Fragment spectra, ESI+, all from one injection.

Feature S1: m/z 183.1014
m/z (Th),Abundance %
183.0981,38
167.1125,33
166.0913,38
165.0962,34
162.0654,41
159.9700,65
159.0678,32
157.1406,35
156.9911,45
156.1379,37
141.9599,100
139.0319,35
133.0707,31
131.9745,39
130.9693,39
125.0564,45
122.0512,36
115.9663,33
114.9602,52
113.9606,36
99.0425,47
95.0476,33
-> Tentative composition C10H15O3+. This spectrum alone may not be enough to confirm it. Some main peaks are unassigned, so the spectrum may be mixed. It comes off at 161 s.

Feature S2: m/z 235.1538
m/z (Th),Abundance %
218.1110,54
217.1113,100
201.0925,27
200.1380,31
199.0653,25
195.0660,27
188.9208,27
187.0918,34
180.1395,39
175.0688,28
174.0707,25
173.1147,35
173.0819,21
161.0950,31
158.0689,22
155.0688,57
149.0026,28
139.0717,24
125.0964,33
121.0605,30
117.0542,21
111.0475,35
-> Small ions: 117.0542 C5H9O3+. No formula scored well. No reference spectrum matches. It comes off at 167 s.

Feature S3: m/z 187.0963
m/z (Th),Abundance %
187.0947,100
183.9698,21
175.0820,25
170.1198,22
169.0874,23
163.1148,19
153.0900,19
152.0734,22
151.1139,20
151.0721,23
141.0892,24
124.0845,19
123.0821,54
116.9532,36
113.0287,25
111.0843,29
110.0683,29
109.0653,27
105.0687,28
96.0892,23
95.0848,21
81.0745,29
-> Small ions: 109.0653 C7H9O+, 95.0848 C7H11+. No formula scored well. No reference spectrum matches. It comes off at 152 s.

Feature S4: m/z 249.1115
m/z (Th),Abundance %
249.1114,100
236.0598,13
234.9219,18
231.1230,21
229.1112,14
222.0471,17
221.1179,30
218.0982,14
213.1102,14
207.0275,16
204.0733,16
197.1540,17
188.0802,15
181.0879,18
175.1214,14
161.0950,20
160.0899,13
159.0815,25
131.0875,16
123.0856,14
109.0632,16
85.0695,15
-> Tentative composition C14H17O4+. A better scan would help confirm this. Some main peaks are unassigned, so the spectrum may be mixed. It comes off at 166 s.

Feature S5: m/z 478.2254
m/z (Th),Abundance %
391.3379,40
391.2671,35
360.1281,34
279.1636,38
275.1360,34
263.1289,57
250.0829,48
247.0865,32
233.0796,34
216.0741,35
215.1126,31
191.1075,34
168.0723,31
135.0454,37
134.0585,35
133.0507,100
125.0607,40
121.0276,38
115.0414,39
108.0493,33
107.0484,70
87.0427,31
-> Small ions: 133.0507 C6H5N4+. No formula scored well. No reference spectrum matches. It comes off at 158 s.

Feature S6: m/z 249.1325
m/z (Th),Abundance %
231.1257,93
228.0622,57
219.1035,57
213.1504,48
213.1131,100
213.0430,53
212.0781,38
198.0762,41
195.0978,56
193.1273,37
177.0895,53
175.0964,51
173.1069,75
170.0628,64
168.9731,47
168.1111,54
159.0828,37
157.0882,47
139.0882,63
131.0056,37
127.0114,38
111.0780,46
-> Tentative composition C11H21O6+. Another ion of the same compound would help confirm this. Some main peaks are unassigned, so the spectrum may be mixed. It comes off at 163 s.

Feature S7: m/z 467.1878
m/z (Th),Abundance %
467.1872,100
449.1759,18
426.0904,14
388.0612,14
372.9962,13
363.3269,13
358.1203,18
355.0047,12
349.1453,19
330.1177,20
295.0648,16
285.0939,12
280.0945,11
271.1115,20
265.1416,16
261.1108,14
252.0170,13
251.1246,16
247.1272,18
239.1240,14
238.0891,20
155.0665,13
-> Tentative composition C21H32NaO10+. Another ion of the same compound would help confirm this. It comes off at 155 s.

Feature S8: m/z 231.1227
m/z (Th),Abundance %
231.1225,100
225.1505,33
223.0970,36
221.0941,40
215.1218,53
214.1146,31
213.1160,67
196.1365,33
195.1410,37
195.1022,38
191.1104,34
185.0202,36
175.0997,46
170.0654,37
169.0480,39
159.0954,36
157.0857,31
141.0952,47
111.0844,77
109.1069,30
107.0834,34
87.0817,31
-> Tentative composition C11H19O5+. A better scan would help confirm this. Some main peaks are unassigned, so the spectrum may be mixed. It comes off at 163 s.

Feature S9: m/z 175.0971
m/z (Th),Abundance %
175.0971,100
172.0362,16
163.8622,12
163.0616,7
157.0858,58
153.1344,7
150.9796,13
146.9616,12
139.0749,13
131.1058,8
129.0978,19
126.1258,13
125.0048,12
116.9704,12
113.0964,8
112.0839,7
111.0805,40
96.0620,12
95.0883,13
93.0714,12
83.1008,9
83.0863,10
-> Ion C8H15O4+, likely [M+H]+ of C8H14O4; structure open. It comes off at 165 s.

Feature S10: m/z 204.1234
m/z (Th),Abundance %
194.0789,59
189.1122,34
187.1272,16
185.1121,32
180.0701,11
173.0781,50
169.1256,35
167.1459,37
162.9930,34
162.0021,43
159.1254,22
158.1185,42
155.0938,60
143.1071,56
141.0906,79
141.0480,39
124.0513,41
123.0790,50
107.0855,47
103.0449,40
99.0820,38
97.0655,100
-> Composition C9H18NO4+; not identified further. It comes off at 163 s.

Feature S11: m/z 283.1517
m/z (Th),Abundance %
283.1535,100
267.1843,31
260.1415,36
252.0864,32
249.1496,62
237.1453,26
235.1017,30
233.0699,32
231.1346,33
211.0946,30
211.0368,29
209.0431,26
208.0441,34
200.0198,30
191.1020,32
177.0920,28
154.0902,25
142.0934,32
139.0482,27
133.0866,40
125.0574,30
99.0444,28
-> Precursor loses CH2O2 to 237.1453. Small ions: 99.0444 C5H7O2+. No formula scored well. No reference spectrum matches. It comes off at 148 s.

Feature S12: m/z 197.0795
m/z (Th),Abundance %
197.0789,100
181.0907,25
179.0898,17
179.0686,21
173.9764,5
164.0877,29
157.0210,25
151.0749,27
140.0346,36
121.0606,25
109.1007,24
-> Tentative composition C8H14NaO4+. Another ion of the same compound would help confirm this. It comes off at 165 s.

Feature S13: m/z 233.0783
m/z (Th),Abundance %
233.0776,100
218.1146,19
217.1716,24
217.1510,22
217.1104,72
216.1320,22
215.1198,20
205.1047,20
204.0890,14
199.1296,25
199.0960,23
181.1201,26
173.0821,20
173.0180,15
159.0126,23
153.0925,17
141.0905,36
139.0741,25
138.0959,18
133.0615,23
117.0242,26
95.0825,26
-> Tentative composition C11H14NaO4+. Another ion of the same compound would help confirm this. Some main peaks are unassigned, so the spectrum may be mixed. It comes off at 160 s.

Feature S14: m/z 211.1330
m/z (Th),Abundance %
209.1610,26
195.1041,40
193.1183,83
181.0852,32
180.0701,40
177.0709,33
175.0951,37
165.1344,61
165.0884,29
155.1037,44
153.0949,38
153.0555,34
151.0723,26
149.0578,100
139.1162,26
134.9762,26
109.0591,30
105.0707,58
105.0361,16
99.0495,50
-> Tentative composition C12H19O3+. Some main peaks are unassigned, so the spectrum may be mixed. It comes off at 150 s.

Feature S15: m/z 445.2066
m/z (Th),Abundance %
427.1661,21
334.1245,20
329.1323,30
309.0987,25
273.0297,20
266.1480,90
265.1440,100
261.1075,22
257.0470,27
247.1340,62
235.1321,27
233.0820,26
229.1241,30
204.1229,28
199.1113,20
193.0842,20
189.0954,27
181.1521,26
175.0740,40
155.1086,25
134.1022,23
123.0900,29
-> Composition C21H33O10+; not identified further. A better scan would help confirm this. Some main peaks are unassigned, so the spectrum may be mixed. It comes off at 151 s.

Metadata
Organism: Homo sapiens
Acquired on: maXis
Study design: Skin swabs from a single volunteer were collected at psoriasis lesions and at nearby healthy skin to compare skin metabolites. The design is a pilot observational comparison of lesional versus healthy skin, with blanks and empty swabs.
Method: C18 reverse phase, ESI positive, maXis
Extract: ethanol-water (1:1)
Material: skin swab
Clinical group: healthy
Study: Metabolites of psoriasis vs healthy skin Pilot study
